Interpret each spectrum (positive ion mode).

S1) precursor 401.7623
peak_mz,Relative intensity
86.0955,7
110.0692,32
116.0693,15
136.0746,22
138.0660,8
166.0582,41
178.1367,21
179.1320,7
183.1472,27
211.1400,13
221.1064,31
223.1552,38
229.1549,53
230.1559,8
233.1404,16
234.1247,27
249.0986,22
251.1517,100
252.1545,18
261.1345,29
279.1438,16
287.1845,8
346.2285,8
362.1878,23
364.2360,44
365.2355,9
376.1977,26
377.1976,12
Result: By mass alone: 116.0693 C5H10NO2+, 86.0955 C5H12N+. RT 302 s.

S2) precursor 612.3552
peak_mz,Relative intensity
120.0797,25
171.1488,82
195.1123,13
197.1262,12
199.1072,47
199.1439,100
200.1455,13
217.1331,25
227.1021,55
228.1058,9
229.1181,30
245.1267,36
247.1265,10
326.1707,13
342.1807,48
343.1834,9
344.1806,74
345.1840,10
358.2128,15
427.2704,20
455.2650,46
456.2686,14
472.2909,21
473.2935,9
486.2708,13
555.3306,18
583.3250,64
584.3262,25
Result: Not annotated. RT 317 s.

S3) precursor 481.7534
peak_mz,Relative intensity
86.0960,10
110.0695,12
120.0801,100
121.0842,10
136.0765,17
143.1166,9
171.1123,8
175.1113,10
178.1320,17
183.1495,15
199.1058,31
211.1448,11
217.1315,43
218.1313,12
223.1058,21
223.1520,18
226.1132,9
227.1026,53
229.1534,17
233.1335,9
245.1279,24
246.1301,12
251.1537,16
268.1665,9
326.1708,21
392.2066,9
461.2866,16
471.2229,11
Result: By mass alone: 120.0801 C8H10N+, 86.0960 C5H12N+. Possible markers: 120.0801 (phenylalanine immonium). RT 303 s.

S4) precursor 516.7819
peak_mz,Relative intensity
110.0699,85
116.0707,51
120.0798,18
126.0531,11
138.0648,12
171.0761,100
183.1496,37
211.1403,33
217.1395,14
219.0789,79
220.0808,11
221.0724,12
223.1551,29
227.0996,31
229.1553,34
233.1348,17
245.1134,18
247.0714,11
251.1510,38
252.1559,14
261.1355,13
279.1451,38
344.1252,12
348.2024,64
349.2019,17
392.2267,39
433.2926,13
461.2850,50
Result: By mass alone: 120.0798 C8H10N+, 116.0707 C5H10NO2+. Possible markers: 120.0798 (phenylalanine immonium). RT 303 s.

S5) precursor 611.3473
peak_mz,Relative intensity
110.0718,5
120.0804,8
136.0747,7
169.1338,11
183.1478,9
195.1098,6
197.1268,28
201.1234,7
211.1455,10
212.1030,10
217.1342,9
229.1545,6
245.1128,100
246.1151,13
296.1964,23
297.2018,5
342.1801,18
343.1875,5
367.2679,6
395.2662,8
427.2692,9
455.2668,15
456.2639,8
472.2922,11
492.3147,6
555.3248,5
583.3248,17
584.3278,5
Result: By mass alone: 169.1338 C9H17N2O+, 120.0804 C8H10N+. RT 310 s.

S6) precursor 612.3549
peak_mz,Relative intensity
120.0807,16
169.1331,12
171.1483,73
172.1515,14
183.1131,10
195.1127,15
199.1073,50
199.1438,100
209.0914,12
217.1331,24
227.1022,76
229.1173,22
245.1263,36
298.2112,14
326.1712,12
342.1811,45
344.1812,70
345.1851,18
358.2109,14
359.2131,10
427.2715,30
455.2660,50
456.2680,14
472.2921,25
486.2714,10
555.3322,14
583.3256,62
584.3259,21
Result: By mass alone: 120.0807 C8H10N+. Possible markers: 120.0807 (phenylalanine immonium). RT 319 s.

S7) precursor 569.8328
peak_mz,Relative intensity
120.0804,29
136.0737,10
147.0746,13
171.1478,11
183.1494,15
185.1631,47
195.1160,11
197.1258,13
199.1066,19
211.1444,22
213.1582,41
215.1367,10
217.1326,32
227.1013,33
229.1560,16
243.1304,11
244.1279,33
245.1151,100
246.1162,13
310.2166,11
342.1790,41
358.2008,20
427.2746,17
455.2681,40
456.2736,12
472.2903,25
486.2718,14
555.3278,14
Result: By mass alone: 147.0746 C5H11N2O3+, 120.0804 C8H10N+. Possible markers: 120.0804 (phenylalanine immonium). RT 313 s.

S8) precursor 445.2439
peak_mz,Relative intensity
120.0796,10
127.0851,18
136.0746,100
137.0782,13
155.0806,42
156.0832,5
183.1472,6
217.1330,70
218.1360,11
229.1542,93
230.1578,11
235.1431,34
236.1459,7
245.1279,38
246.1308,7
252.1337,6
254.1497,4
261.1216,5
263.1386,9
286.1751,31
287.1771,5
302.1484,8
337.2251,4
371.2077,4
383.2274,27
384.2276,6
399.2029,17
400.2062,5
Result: Candidate ion formulas, none certain: C23H33N4O5+ (97% of fragment height). RT 293 s.

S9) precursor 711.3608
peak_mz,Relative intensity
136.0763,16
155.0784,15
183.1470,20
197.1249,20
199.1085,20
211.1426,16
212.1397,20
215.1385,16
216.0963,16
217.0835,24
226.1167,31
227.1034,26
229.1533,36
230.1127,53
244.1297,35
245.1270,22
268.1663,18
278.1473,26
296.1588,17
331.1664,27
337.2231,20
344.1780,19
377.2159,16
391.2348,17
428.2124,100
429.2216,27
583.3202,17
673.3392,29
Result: No confident match or formula. RT 314 s.

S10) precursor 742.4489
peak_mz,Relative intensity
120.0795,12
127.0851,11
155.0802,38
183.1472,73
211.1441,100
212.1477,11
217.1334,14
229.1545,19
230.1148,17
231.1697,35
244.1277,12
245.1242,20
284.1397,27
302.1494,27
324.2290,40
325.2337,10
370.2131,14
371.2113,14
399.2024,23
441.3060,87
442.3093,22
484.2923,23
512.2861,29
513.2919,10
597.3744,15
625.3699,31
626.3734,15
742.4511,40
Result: [M+H]+ of C38H59N7O8; a weak lead is CCC(C)C(NC(=O)C(NC(=O)C1CCCN1C(=O)C(Cc1ccccc1)NC(=O)C1CCCN1C(=O)CN)C(C)CC)C(=O)NC(C(=O)O)C(C)C or something close to it. RT 312 s.
Assigned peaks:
  120.0795: C8H10N+
  127.0851: C6H11N2O+
  155.0802: C7H11N2O2+
  183.1472: C10H19N2O+
  211.1441: C11H19N2O2+
  217.1334: C13H17N2O+
  229.1545: C11H21N2O3+
  231.1697: C11H23N2O3+
  324.2290: C22H30NO+
  484.2923: C26H38N5O4+
  512.2861: C27H38N5O5+
  742.4511: precursor
Candidates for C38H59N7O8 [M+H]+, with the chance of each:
  CCC(C)C(NC(=O)C(NC(=O)C1CCCN1C(=O)C(Cc1ccccc1)NC(=O)C1CCCN1C(=O)CN)C(C)CC)C(=O)NC(C(=O)O)C(C)C, p=0.42
  CCC(C)C(NC(=O)C1CCCN1C(=O)C(Cc1ccccc1)NC(=O)C1CCCN1C(=O)CN)C(=O)NC(CC(C)C)C(=O)NC(C(=O)O)C(C)C, p=0.12
  something else, p=0.46

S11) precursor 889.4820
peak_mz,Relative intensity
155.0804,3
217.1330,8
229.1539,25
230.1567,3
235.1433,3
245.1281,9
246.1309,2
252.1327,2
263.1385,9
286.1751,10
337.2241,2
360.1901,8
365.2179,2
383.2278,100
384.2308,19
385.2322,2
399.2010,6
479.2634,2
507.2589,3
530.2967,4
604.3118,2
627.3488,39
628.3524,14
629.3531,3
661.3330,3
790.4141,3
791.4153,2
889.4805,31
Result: [M+H]+ of C46H64N8O10; a weak lead is CCC(C)C(NC(=O)C1CCCN1C(=O)CNC(=O)C1CCCN1C(=O)C(Cc1ccccc1)NC(=O)C1CCCN1C(=O)C(Cc1ccc(O)cc1)NC(=O)C(N)C(C)C)C(=O)O or something close to it. Class: Carboxylic acids and derivatives. RT 293 s.
Assigned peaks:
  217.1330: C13H17N2O+
  229.1539: C11H21N2O3+
  263.1385: C14H19N2O3+
  889.4805: precursor
Candidates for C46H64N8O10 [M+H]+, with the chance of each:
  CCC(C)C(NC(=O)C1CCCN1C(=O)CNC(=O)C1CCCN1C(=O)C(Cc1ccccc1)NC(=O)C1CCCN1C(=O)C(Cc1ccc(O)cc1)NC(=O)C(N)C(C)C)C(=O)O, p=0.38
  something else, p=0.62

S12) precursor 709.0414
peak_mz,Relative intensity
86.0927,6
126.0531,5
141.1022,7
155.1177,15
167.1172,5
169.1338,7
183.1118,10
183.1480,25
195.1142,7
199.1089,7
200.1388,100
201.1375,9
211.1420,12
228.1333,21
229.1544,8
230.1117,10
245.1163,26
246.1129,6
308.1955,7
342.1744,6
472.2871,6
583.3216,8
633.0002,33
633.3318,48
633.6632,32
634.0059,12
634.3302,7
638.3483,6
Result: By mass alone: 169.1338 C9H17N2O+, 155.1177 C8H15N2O+, 141.1022 C7H13N2O+. RT 337 s.

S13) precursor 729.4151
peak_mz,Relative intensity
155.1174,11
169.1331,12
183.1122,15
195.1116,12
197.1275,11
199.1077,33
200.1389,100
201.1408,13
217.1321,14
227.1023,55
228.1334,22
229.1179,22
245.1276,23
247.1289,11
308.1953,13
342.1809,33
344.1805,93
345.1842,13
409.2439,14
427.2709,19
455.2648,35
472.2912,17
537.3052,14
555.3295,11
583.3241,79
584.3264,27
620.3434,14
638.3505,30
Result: Mass differences fit C3H9NO2 to 638.3505. RT 346 s.

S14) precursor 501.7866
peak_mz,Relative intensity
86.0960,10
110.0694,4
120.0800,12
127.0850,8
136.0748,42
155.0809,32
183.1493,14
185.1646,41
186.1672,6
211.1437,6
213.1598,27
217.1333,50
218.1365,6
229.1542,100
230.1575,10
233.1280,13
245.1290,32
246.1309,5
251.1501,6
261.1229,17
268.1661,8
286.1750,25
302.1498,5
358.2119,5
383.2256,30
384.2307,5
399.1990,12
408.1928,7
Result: By mass alone: 120.0800 C8H10N+, 86.0960 C5H12N+. RT 315 s.

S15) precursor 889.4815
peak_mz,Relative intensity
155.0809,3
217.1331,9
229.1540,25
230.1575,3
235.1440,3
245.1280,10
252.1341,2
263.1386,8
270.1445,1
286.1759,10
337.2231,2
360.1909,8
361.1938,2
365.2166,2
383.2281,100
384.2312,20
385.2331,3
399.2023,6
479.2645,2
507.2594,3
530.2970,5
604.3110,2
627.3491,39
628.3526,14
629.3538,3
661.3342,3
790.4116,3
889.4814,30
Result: [M+H]+ of C46H64N8O10; a weak lead is CCC(C)C(NC(=O)C1CCCN1C(=O)CNC(=O)C1CCCN1C(=O)C(Cc1ccccc1)NC(=O)C1CCCN1C(=O)C(Cc1ccc(O)cc1)NC(=O)C(N)C(C)C)C(=O)O or something close to it. RT 296 s.
Assigned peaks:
  217.1331: C13H17N2O+
  229.1540: C11H21N2O3+
  263.1386: C14H19N2O3+
  889.4814: precursor
Candidates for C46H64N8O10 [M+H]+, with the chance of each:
  CCC(C)C(NC(=O)C1CCCN1C(=O)CNC(=O)C1CCCN1C(=O)C(Cc1ccccc1)NC(=O)C1CCCN1C(=O)C(Cc1ccc(O)cc1)NC(=O)C(N)C(C)C)C(=O)O, p=0.38
  something else, p=0.62

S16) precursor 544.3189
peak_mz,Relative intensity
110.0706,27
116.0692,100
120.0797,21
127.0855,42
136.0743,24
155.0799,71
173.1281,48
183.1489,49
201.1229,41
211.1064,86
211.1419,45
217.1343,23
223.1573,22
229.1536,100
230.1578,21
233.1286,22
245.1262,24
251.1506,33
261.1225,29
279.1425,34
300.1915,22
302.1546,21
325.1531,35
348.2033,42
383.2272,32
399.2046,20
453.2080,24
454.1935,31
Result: By mass alone: 120.0797 C8H10N+, 116.0692 C5H10NO2+. Possible markers: 120.0797 (phenylalanine immonium). RT 320 s.

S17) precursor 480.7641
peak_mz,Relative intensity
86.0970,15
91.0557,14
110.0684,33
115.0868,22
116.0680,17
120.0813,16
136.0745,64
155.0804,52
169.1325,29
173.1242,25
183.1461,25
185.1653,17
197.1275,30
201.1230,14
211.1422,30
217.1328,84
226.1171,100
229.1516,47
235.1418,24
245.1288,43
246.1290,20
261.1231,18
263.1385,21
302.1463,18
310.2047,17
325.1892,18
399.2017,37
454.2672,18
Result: By mass alone: 115.0868 C5H11N2O+, 86.0970 C5H12N+. Possible markers: 86.0970 (leucine or isoleucine immonium). RT 292 s.

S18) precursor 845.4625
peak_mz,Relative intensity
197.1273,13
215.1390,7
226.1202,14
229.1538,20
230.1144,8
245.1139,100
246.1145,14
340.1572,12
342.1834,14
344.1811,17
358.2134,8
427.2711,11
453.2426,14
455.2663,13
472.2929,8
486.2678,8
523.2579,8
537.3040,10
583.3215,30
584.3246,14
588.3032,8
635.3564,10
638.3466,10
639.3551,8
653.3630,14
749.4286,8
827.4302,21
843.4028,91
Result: Unknown. RT 344 s.

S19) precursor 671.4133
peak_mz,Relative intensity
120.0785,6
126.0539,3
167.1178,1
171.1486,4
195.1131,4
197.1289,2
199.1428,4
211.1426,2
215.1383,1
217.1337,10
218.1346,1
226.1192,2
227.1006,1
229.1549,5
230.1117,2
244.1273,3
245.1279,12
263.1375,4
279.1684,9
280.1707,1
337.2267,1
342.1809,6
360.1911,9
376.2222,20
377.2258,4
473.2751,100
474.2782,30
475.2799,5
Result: [M+H]+ of C35H54N6O7; a weak lead is CC(C)CC(NC(=O)C(Cc1ccccc1)NC(=O)C1CCCN1C(=O)C1CCCN1C(=O)C(NC(=O)C(N)C(C)C)C(C)C)C(=O)O or something close to it. Class: Polypeptides. RT 291 s.
Assigned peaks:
  217.1337: C13H17N2O+
  229.1549: C11H21N2O3+
  245.1279: C14H17N2O2+
  263.1375: C14H19N2O3+
  279.1684: C15H23N2O3+
  473.2751: C25H37N4O5+
Candidates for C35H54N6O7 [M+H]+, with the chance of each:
  CC(C)CC(NC(=O)C(Cc1ccccc1)NC(=O)C1CCCN1C(=O)C1CCCN1C(=O)C(NC(=O)C(N)C(C)C)C(C)C)C(=O)O, p=0.58
  CCC(C)C(NC(=O)C(Cc1ccccc1)NC(=O)C1CCCN1C(=O)C1CCCN1C(=O)C(NC(=O)C(N)C(C)C)C(C)C)C(=O)O (in silico), p=0.05
  something else, p=0.37

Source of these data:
Organism: Staphylococcus aureus
Instrument: impact
Method: positive polarity, MS2
Strain: LAC
Medium: CA-MHB
Time: 1.5 h
Title: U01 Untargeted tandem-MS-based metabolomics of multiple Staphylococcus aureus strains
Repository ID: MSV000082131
